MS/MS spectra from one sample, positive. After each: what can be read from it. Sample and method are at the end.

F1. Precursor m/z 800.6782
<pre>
> 161.1323 0.02 C12H17+
> 184.0744 0.01
> 501.3939 0.08 C32H53O4+
> 520.4994 0.01
> 527.4067 0.11 C34H55O4+
> 577.5195 0.32 C37H69O4+
> 600.5108 0.02
> 796.6611 0.01
> 800.6778 1.00 precursor
</pre>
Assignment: Tentative composition C50H90NO6+. tR 9.6 min.

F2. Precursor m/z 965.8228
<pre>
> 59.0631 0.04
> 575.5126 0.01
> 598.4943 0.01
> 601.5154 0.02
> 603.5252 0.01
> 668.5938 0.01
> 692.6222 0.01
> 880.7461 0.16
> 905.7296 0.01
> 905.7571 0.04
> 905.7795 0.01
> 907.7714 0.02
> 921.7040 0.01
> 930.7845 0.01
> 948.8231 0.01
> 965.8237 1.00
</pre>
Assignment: Tentative composition C61H109N2O6+. Another ion of the same compound would help confirm this. tR 10.4 min.

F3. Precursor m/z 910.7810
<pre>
> 262.2528 0.01 C18H32N+
> 264.2689 0.01 C18H34N+
> 269.2262 0.01 C20H29+
> 287.2363 0.01 C20H31O+
> 313.2606 0.01
> 327.2902 0.01 C20H39O3+
> 339.2860 0.01
> 563.5006 0.08 C36H67O4+
> 565.5181 0.05 C36H69O4+
> 577.5157 0.01
> 589.5169 0.11 C38H69O4+
> 591.5338 0.05 C38H71O4+
> 606.6183 0.01 C40H80NO2+
> 611.5007 0.03 C40H67O4+
> 612.6022 0.02
> 613.5184 0.02 C40H69O4+
> 614.6163 0.01
> 623.5014 0.04 C41H67O4+
> 625.5150 0.02
> 628.6011 0.01 C42H78NO2+
> 630.6173 0.05 C42H80NO2+
> 637.5169 0.03 C42H69O4+
> 651.5320 0.01 C43H71O4+
> 828.7103 0.07 C52H94NO6+
> 875.7462 0.01 C58H99O5+
> 892.8427 0.13
> 893.7560 0.06 C58H101O6+
> 910.7814 1.00 precursor
</pre>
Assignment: The ion is C58H104NO6+. Class: Glycerolipids. tR 10.3 min.

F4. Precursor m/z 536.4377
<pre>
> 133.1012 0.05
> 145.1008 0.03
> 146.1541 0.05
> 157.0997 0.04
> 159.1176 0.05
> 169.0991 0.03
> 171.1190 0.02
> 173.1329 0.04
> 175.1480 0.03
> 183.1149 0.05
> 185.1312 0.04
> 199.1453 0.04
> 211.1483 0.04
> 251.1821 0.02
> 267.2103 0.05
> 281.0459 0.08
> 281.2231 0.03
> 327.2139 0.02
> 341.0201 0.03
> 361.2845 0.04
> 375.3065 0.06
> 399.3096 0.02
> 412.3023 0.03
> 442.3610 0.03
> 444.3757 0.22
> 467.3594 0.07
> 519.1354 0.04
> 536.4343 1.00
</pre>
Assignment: Fragments with one fitting formula: 173.1329 C13H17+, 159.1176 C12H15+, 146.1541 C8H20NO+, 145.1008 C11H13+, 133.1012 C10H13+. tR 9.4 min.

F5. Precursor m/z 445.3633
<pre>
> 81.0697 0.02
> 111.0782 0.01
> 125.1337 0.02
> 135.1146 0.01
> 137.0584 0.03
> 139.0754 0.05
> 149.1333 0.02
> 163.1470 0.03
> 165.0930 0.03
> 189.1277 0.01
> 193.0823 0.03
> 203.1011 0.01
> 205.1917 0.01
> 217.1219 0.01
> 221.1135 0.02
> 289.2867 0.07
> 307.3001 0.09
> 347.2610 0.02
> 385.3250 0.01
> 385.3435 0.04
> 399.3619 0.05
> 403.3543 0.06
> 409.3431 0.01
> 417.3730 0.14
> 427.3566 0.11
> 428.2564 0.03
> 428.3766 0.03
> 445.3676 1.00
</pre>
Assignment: Candidate ion formulas, none certain: C27H50NaO3+ (68% of fragment height). Precursor loses C2H2O to 403.3543, C2H4O2 to 385.3435. Fragments with one fitting formula: 149.1333 C11H17+, 81.0697 C6H9+. tR 11.0 min.

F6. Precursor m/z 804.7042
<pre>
> 505.4234 0.06 C32H57O4+
> 507.4393 0.09 C32H59O4+
> 509.4560 0.09 C32H61O4+
> 517.4237 0.01 C33H57O4+
> 519.4420 0.02 C33H59O4+
> 521.4572 0.01 C33H61O4+
> 522.5237 0.03 C34H68NO2+
> 523.4717 0.01 C33H63O4+
> 531.4380 0.05 C34H59O4+
> 533.4547 0.02 C34H61O4+
> 535.4686 0.01
> 540.5299 0.01
> 545.4543 0.05 C35H61O4+
> 547.4679 0.12
> 549.4883 0.01 C35H65O4+
> 559.4705 0.06 C36H63O4+
> 561.4871 0.03 C36H65O4+
> 563.5040 0.01 C36H67O4+
> 573.4866 0.01 C37H65O4+
> 575.5020 0.10 C37H67O4+
> 587.5020 0.02 C38H67O4+
> 589.5146 0.01
> 601.5148 0.01
> 603.5325 0.08 C39H71O4+
> 769.6721 0.01 C50H89O5+
> 786.7676 0.01
> 787.6790 0.04 C50H91O6+
> 804.7048 1.00 precursor
</pre>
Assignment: The ion is C50H94NO6+. Class: Glycerolipids. tR 9.8 min.

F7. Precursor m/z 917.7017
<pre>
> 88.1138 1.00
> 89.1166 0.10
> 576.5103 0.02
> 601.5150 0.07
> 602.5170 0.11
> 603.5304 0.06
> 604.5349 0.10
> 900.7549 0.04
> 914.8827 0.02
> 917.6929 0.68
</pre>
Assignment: Tentative composition C57H98KO6+. Another ion of the same compound would help confirm this. tR 10.1 min.

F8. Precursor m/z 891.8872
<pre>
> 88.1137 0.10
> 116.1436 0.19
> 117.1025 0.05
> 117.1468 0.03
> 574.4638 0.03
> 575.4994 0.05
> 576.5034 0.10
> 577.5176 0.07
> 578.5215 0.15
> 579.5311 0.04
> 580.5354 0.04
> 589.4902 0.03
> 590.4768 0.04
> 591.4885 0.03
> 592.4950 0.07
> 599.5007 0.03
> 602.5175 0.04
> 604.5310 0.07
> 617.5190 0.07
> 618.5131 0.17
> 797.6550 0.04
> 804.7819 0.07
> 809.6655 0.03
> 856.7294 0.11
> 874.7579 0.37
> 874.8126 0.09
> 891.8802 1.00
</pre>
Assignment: Fragments with one fitting formula: 117.1025 C5H13N2O+, 116.1436 C7H18N+. tR 9.8 min.

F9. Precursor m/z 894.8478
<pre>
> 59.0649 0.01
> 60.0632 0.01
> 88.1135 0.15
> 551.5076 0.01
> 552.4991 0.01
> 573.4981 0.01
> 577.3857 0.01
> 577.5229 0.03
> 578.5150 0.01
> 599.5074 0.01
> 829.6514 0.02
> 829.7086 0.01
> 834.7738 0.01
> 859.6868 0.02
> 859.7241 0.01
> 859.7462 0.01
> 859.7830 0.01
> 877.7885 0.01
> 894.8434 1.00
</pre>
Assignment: Tentative composition C56H112NO6+. A better scan would help confirm this. tR 10.5 min.

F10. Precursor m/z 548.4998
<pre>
> 88.1134 0.02
> 107.0498 0.14 C7H7O+
> 149.0591 0.37 C9H9O2+
> 163.1113 0.05 C11H15O+
> 167.0703 0.18 C9H11O3+
> 205.1218 0.03
> 219.1723 0.02
> 419.3509 0.82 C27H47O3+
> 475.4134 1.00 C31H55O3+
> 531.4044 0.09
> 531.4752 0.16 C35H63O3+
> 548.5022 0.99 precursor
</pre>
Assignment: [M+NH4]+ of C35H62O3; probably Irganox 1076, CCCCCCCCCCCCCCCCCCOC(=O)CCc1cc(C(C)(C)C)c(O)c(C(C)(C)C)c1 or a near isomer. Class: Fatty Acyls. tR 12.6 min.
Ranked candidates for C35H62O3 [M+NH4]+: Irganox 1076, CCCCCCCCCCCCCCCCCCOC(=O)CCc1cc(C(C)(C)C)c(O)c(C(C)(C)C)c1 39% | octadecyl 3-(2,3-ditert-butyl-4-hydroxyphenyl)propanoate, CCCCCCCCCCCCCCCCCCOC(=O)CCc1ccc(O)c(C(C)(C)C)c1C(C)(C)C 3% | not listed 58%

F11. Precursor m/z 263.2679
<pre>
> 86.0979 0.12
> 114.1276 0.02
> 132.1386 1.00 C7H18NO+
> 263.2715 0.24 precursor
</pre>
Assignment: Tentative composition C14H35N2O2+. Another ion of the same compound would help confirm this. tR 11.0 min.

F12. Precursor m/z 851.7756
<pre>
> 549.4819 0.02 C30H65N2O6+
> 550.4880 0.05
> 551.4960 0.10
> 552.5021 0.14 C34H66NO4+
> 553.5096 0.13
> 554.5117 0.10 C34H68NO4+
> 575.5025 0.02 C32H67N2O6+
> 576.5043 0.14
> 577.5101 0.21 C36H67NO4+•
> 578.5126 0.24 C36H68NO4+
> 579.5259 0.05
> 580.5266 0.05
> 604.5413 0.01
> 605.5348 0.02
> 606.5457 0.02 C38H72NO4+
> 834.7505 0.01 C52H100NO6+
> 849.0453 0.01
> 851.7783 1.00 precursor
</pre>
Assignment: Tentative composition C52H103N2O6+. Another ion of the same compound would help confirm this. tR 10.3 min.

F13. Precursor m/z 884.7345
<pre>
> 88.1128 0.05
> 261.2221 0.02
> 313.2747 0.03
> 549.4870 0.06 C35H65O4+
> 573.4849 0.53 C37H65O4+
> 575.5017 1.00 C37H67O4+
> 577.5237 0.04
> 587.4708 0.03
> 589.4889 0.02
> 597.4908 0.02
> 599.4993 0.11
> 600.5031 0.15
> 601.5177 0.06 C39H69O4+
> 602.5209 0.05
> 605.5529 0.02
> 606.5517 0.06
> 611.4682 0.05 C39H63O5+
> 625.5181 0.06 C41H69O4+
> 849.6886 0.04
> 866.7670 0.07
> 867.6993 0.33
</pre>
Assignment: Tentative composition C55H98NO7+. tR 9.5 min.

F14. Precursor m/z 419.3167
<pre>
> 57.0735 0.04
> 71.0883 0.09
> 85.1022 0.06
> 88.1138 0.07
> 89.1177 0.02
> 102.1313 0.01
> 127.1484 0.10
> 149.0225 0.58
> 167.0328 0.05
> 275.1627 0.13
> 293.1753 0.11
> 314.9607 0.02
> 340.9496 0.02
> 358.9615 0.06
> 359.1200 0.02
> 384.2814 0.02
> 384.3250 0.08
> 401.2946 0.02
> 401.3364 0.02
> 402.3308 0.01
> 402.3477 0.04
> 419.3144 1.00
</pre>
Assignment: Fragments with one fitting formula: 127.1484 C9H19+, 85.1022 C6H13+. tR 11.7 min.

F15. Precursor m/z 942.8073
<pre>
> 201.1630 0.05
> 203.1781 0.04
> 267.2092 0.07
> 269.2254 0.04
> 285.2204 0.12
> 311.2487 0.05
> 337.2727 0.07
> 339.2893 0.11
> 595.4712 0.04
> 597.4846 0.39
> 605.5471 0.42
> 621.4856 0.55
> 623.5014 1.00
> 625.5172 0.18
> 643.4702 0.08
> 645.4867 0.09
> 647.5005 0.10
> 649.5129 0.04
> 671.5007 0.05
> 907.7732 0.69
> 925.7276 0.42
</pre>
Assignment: Tentative composition C59H108NO7+. A better scan would help confirm this. tR 9.7 min.

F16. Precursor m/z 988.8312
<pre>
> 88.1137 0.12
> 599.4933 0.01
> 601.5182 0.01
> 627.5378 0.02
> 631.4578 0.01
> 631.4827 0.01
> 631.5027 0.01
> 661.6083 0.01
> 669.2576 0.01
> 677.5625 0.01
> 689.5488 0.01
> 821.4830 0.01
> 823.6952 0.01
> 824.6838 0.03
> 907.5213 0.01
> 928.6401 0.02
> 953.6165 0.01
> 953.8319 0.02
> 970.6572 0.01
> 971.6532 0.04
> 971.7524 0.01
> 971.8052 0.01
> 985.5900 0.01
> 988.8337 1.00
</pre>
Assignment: Tentative composition C64H110NO6+. tR 9.8 min.

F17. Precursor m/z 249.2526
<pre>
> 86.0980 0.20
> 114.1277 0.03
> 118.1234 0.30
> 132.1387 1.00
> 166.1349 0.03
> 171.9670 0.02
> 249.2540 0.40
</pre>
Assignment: Fragments with one fitting formula: 132.1387 C7H18NO+, 118.1234 C6H16NO+. tR 11.5 min.

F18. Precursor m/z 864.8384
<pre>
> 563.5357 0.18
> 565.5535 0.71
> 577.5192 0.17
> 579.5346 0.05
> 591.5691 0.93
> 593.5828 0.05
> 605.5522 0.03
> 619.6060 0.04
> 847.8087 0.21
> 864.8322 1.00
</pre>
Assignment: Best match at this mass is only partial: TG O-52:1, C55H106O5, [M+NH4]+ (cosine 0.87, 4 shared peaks). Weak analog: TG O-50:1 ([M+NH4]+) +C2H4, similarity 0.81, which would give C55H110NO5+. tR 11.2 min.

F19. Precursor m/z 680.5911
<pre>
> 147.1158 0.03
> 161.1328 0.03
> 179.1431 0.02
> 243.2097 0.03
> 277.2147 0.14 C18H29O2+
> 295.2277 0.34 C18H31O3+
> 369.3512 1.00 C27H45+
> 495.2642 0.03
> 551.3279 0.03
> 607.3901 0.05
> 663.4509 0.20
> 663.5696 0.67 C45H75O3+
</pre>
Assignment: [M+NH4]+ of C45H74O3; a weak lead is CCCc1oc(CCCCCCCCC(=O)OC2CCC3(C)C(=CCC4C3CCC3(C)C(C(C)CCCC(C)C)CCC43)C2)c(C)c1C or something close to it. Class: Steroids and steroid derivatives. tR 9.4 min.
Ranked candidates for C45H74O3 [M+NH4]+: CCCCCc1oc(CCCCCCC(=O)OC2CCC3(C)C(=CCC4C3CCC3(C)C(C(C)CCCC(C)C)CCC43)C2)c(C)c1C 14% | CCCc1oc(CCCCCCCCC(=O)OC2CCC3(C)C(=CCC4C3CCC3(C)C(C(C)CCCC(C)C)CCC43)C2)c(C)c1C 10% | not listed 76%

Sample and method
Sample: run type: pooled QC
Title: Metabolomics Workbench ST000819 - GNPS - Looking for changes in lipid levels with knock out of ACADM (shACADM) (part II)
